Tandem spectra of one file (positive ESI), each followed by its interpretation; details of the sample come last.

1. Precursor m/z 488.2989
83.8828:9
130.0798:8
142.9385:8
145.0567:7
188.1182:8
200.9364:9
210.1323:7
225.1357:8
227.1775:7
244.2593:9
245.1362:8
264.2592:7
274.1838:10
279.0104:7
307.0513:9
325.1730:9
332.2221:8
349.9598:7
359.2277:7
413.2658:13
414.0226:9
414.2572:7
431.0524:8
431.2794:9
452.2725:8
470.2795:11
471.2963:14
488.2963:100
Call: Tentative composition C26H43NNaO6+. Retention 298 s.

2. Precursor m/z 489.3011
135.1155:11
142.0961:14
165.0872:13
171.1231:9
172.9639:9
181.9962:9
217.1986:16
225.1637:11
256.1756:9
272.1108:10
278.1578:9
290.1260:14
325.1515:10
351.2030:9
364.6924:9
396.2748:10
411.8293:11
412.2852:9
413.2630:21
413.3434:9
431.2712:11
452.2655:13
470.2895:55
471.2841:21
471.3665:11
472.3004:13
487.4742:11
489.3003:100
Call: Tentative composition C26H43NNaO6+. What was isolated is the M+1 isotope of that ion. Retention 305 s.

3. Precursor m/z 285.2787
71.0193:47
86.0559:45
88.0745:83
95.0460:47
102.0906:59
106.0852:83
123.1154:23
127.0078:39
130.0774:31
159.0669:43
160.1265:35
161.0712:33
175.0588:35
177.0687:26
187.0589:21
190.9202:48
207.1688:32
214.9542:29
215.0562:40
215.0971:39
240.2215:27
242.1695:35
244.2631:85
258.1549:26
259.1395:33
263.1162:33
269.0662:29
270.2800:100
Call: Tentative composition C18H37O2+. Some main peaks are unassigned, so the spectrum may be mixed. Retention 335 s.

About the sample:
Study organism: Pseudomonas aeruginosa group
Instrument: maXis
Run details: health: cystic fibrosis; setting: pH 7.5; material: sputum culture in artificial CF medium
Project: WinCF pH Experiments
Keywords: cystic fibrosis
